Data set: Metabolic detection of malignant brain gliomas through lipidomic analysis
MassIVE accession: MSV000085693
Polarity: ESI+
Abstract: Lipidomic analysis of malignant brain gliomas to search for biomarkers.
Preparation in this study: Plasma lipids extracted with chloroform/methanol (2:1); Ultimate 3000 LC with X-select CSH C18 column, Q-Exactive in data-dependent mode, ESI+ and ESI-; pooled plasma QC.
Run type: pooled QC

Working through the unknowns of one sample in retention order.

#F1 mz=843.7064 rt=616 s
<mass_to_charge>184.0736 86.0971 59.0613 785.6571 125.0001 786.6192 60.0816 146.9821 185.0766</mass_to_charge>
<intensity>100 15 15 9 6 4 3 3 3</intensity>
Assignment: Low-mass fragments fit 86.0971 C5H12N+, 59.0613 C2H7N2+.

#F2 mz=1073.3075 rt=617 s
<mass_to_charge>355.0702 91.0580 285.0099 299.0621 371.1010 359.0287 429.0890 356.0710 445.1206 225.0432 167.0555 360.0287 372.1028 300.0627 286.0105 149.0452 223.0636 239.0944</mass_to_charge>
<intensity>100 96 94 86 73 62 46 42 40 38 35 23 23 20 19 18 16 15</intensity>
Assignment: Reads as siloxane background ion. Confidence 0.95.

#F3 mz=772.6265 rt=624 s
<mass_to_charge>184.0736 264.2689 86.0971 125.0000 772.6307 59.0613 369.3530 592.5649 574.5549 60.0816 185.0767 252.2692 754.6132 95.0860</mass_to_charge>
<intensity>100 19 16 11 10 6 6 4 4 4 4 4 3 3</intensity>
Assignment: Tentative composition C44H87NO7P+. A better scan would help confirm this. Confidence 0.78.
Peak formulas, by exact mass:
772.6307 C44H87NO7P+ (precursor)
574.5549 C38H72NO2+
369.3530 C27H45+
264.2689 C18H34N+
184.0736 C5H15NO4P+
125.0000 C2H6O4P+
86.0971 C5H12N+
60.0816 C3H10N+

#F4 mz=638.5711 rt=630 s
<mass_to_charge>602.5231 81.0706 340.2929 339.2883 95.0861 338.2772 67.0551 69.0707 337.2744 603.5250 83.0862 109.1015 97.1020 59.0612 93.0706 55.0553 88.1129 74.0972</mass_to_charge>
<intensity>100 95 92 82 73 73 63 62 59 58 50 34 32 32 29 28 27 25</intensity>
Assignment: Ion formula C39H76NO5+; adduct and structure open. Likely class: Glycerolipids. Confidence 0.99.
Peak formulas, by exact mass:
337.2744 C21H37O3+
109.1015 C8H13+
97.1020 C7H13+
95.0861 C7H11+
93.0706 C7H9+
83.0862 C6H11+
81.0706 C6H9+
69.0707 C5H9+
67.0551 C5H7+
55.0553 C4H7+

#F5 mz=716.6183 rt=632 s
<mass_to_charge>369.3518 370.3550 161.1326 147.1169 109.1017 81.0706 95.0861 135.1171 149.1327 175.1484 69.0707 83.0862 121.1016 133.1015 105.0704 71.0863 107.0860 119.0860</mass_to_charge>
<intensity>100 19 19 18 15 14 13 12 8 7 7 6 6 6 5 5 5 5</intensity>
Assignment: Formula candidates: C45H82NO5+ (90% of fragment height). The first would be C45H78O5 as [M+NH4]+. Assuming C45H82NO5+: assigned ions: 369.3518 C27H45+, 175.1484 C13H19+, 161.1326 C12H17+, 149.1327 C11H17+, 147.1169 C11H15+, 135.1171 C10H15+, 133.1015 C10H13+, 121.1016 C9H13+, 119.0860 C9H11+, 109.1017 C8H13+, 107.0860 C8H11+, 105.0704 C8H9+, 95.0861 C7H11+, 83.0862 C6H11+, 81.0706 C6H9+, 71.0863 C5H11+, 69.0707 C5H9+.

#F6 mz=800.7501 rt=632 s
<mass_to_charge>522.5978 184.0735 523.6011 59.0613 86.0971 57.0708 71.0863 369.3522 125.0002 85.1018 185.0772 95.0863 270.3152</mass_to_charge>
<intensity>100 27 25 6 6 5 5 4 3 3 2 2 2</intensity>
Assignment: Low-mass fragments fit 86.0971 C5H12N+, 59.0613 C2H7N2+, 57.0708 C4H9+.

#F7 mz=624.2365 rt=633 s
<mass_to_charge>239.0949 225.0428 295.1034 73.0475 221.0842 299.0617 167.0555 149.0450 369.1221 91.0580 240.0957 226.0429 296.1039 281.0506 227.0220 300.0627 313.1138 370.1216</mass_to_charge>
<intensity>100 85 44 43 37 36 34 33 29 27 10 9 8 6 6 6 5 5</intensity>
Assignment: Reads as siloxane background ion. Confidence 0.95.

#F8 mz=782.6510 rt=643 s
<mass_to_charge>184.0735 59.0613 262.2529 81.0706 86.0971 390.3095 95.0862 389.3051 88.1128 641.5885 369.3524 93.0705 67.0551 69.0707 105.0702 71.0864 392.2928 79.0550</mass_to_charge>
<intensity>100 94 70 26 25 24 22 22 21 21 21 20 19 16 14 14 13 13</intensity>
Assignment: Low-mass fragments fit 105.0702 C8H9+, 95.0862 C7H11+, 93.0705 C7H9+, 88.1128 C5H14N+, 86.0971 C5H12N+, 81.0706 C6H9+, 79.0550 C6H7+, 71.0864 C5H11+, 69.0707 C5H9+, 67.0551 C5H7+, 59.0613 C2H7N2+.

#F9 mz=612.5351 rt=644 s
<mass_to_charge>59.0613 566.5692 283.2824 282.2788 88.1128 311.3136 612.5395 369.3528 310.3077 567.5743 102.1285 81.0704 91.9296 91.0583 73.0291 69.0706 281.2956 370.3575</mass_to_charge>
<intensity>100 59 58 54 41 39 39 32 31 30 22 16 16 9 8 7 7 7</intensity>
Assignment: Low-mass fragments fit 102.1285 C6H16N+, 88.1128 C5H14N+, 81.0704 C6H9+, 73.0291 C3H5O2+, 69.0706 C5H9+, 59.0613 C2H7N2+.

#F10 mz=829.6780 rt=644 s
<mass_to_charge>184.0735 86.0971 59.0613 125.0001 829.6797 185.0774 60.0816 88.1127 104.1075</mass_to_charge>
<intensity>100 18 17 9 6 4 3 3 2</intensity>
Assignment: Tentative composition C47H94N2O7P+. Confidence 0.64.
Peak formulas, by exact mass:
829.6797 C47H94N2O7P+ (precursor)
184.0735 C5H15NO4P+
125.0001 C2H6O4P+
86.0971 C5H12N+
59.0613 C2H7N2+

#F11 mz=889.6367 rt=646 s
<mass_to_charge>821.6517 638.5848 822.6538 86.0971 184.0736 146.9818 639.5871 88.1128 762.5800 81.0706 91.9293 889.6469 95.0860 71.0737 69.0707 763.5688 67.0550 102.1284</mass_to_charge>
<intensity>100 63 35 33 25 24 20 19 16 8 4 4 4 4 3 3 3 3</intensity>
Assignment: Low-mass fragments fit 88.1128 C5H14N+, 86.0971 C5H12N+, 81.0706 C6H9+.

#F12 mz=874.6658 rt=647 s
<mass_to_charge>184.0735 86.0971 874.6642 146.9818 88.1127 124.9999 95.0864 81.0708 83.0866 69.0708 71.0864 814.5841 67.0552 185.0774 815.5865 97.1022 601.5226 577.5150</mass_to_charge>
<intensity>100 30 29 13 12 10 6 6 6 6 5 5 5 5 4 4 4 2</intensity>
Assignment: Ion C52H93NO7P+, likely [M+H]+ of C52H92NO7P; structure open. Likely class: Glycerophospholipids. A better scan would help confirm this. Confidence 0.90.
Peak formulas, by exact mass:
874.6642 C52H93NO7P+ (precursor)
184.0735 C5H15NO4P+
124.9999 C2H6O4P+
95.0864 C7H11+
88.1127 C5H14N+
86.0971 C5H12N+
83.0866 C6H11+
81.0708 C6H9+
71.0864 C5H11+
69.0708 C5H9+
67.0552 C5H7+

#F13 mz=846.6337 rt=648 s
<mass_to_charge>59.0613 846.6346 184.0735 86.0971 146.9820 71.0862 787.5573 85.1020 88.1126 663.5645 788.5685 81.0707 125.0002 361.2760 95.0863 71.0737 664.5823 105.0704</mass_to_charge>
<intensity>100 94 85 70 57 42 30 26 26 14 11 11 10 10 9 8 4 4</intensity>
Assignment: Tentative composition C48H90NNaO7P+. Confidence 0.58.
Peak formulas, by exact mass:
846.6346 C48H90NNaO7P+ (precursor)
788.5685 C45H82NaO7P+•
361.2760 C23H37O3+
146.9820 C2H5NaO4P+
95.0863 C7H11+
88.1126 C5H14N+
86.0971 C5H12N+
85.1020 C6H13+
81.0707 C6H9+
71.0862 C5H11+

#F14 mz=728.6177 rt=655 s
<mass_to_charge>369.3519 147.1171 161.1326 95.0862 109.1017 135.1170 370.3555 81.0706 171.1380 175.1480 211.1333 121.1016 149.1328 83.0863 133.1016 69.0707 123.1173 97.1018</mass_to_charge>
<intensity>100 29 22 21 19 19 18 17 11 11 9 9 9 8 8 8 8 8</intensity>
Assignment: Ion C46H82NO5+, likely [M+NH4]+ of C46H78O5; structure open. Likely class: Steroids and steroid derivatives. Confidence 0.77.
Peak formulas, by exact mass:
369.3519 C27H45+
211.1333 C12H19O3+
175.1480 C13H19+
171.1380 C10H19O2+
161.1326 C12H17+
149.1328 C11H17+
147.1171 C11H15+
135.1170 C10H15+
133.1016 C10H13+
123.1173 C9H15+
121.1016 C9H13+
109.1017 C8H13+
97.1018 C7H13+
95.0862 C7H11+
83.0863 C6H11+
81.0706 C6H9+
69.0707 C5H9+

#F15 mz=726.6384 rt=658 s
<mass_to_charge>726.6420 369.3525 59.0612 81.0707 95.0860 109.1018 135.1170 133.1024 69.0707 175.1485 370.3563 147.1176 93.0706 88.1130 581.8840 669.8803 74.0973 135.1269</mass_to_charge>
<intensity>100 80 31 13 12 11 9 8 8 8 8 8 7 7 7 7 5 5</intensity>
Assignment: Probably CE 20:2;O2, C47H80O4, as [M+NH4]+. A better scan would help confirm this. Confidence 0.76.
Peak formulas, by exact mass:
726.6420 C47H84NO4+ (precursor)
369.3525 C27H45+
175.1485 C13H19+
147.1176 C11H15+
135.1170 C10H15+
133.1024 C10H13+
109.1018 C8H13+
95.0860 C7H11+
93.0706 C7H9+
81.0707 C6H9+
69.0707 C5H9+

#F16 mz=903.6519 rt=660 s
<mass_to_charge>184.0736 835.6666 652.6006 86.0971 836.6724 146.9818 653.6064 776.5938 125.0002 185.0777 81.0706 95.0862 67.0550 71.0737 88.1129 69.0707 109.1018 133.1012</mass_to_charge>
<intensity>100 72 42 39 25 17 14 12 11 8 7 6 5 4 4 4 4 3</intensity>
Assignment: Low-mass fragments fit 95.0862 C7H11+, 86.0971 C5H12N+, 81.0706 C6H9+, 67.0550 C5H7+.

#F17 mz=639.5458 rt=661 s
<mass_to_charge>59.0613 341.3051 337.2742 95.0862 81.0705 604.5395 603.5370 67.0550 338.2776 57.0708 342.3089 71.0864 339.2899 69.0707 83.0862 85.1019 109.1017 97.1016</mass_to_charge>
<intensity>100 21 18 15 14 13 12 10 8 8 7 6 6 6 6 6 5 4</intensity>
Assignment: Low-mass fragments fit 109.1017 C8H13+, 95.0862 C7H11+, 85.1019 C6H13+, 83.0862 C6H11+, 81.0705 C6H9+, 71.0864 C5H11+, 69.0707 C5H9+, 67.0550 C5H7+, 59.0613 C2H7N2+, 57.0708 C4H9+.

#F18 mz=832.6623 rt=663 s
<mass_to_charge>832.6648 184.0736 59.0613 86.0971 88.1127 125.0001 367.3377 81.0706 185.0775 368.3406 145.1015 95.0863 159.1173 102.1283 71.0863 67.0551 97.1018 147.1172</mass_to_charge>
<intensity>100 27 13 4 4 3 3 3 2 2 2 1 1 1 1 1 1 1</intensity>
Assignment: Low-mass fragments fit 145.1015 C11H13+, 88.1127 C5H14N+, 86.0971 C5H12N+, 81.0706 C6H9+, 59.0613 C2H7N2+.

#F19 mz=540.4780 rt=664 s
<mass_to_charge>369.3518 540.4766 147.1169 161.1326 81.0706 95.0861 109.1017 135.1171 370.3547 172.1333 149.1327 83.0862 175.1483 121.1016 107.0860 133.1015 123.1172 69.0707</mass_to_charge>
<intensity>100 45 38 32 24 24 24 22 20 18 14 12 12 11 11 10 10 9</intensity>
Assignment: Ion C36H62NO2+, likely [M+H]+ of C36H61NO2; structure open. Confidence 0.79.
Chance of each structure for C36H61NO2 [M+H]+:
CC(C)CCCC(C)C1CCC2C3CC=C4CC(NCC5(CC(=O)O)CCCCC5)CCC4(C)C3CCC12C (in silico), p=0.09
CC(C)CCCC(C)C1CCC2C3CC=C4CC(OC(=O)CC5(CN)CCCCC5)CCC4(C)C3CCC12C (in silico), p=0.06
none of these, p=0.85
Peak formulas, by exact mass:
540.4766 C36H62NO2+ (precursor)
369.3518 C27H45+
175.1483 C13H19+
172.1333 C9H18NO2+
161.1326 C12H17+
149.1327 C11H17+
147.1169 C11H15+
135.1171 C10H15+
133.1015 C10H13+
123.1172 C9H15+
121.1016 C9H13+
109.1017 C8H13+
107.0860 C8H11+
95.0861 C7H11+
83.0862 C6H11+
81.0706 C6H9+
69.0707 C5H9+

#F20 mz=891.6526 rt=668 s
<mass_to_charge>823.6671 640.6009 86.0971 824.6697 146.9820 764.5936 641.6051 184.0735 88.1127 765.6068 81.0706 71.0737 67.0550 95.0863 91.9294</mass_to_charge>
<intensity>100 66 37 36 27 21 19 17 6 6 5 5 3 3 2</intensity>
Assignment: Low-mass fragments fit 88.1127 C5H14N+, 86.0971 C5H12N+.

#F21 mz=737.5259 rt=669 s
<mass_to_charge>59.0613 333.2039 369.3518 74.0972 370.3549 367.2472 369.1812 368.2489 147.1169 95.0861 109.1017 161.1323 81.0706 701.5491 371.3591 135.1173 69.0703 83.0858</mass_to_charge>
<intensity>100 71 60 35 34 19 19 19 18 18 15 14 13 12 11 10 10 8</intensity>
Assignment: Low-mass fragments fit 147.1169 C11H15+, 135.1173 C10H15+, 109.1017 C8H13+, 95.0861 C7H11+, 83.0858 C6H11+, 81.0706 C6H9+, 74.0972 C4H12N+, 69.0703 C5H9+, 59.0613 C2H7N2+.

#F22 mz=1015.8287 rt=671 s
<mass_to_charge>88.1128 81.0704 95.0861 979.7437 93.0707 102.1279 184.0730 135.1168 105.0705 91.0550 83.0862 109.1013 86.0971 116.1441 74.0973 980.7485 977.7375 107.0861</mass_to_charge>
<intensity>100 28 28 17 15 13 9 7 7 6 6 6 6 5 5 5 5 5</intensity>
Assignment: Low-mass fragments fit 135.1168 C10H15+, 116.1441 C7H18N+, 109.1013 C8H13+, 105.0705 C8H9+, 102.1279 C6H16N+, 95.0861 C7H11+, 93.0707 C7H9+, 91.0550 C7H7+, 88.1128 C5H14N+, 86.0971 C5H12N+, 83.0862 C6H11+, 81.0704 C6H9+, 74.0973 C4H12N+.

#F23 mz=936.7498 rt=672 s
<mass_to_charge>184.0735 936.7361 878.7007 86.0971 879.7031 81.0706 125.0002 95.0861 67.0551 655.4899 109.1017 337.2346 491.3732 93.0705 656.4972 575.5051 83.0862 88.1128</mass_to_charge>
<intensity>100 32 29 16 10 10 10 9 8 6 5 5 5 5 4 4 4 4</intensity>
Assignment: Low-mass fragments fit 109.1017 C8H13+, 95.0861 C7H11+, 86.0971 C5H12N+, 81.0706 C6H9+, 67.0551 C5H7+.

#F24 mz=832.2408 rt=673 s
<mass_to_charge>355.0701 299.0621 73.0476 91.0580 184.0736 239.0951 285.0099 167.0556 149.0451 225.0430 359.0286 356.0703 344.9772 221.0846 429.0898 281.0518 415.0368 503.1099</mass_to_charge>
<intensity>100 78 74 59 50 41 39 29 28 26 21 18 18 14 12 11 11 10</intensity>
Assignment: Unassigned.

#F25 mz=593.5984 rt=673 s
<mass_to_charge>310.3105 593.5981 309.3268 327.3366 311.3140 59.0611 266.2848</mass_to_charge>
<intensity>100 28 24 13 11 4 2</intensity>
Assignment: [M+H]+ of C38H76N2O2; probably CCCCCCCCCCCCCCCCCC(=O)NCCNC(=O)CCCCCCCCCCCCCCCCC or a near isomer. Likely class: Fatty Acyls. Confidence 0.75.
Chance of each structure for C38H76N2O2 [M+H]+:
CCCCCCCCCCCCCCCCCC(=O)NCCNC(=O)CCCCCCCCCCCCCCCCC, p=0.75
none of these, p=0.25
Peak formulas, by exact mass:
593.5981 C38H77N2O2+ (precursor)
327.3366 C20H43N2O+
310.3105 C20H40NO+
309.3268 C20H41N2+
59.0611 C2H7N2+
